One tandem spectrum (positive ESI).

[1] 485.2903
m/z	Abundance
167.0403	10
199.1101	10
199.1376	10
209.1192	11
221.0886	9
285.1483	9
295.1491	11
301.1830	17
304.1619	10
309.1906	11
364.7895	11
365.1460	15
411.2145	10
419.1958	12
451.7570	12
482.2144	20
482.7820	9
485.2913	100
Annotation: Tentative composition C22H46O9P+. A better scan would help confirm this. Elutes at 357 s.

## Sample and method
Organism or sample type: Cyanobacteria
Mass spectrometer: maXis
Preparation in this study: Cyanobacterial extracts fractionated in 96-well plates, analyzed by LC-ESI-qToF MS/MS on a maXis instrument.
Method: LC-ESI-qToF MS/MS, maXis
Project: Cyanobacteria
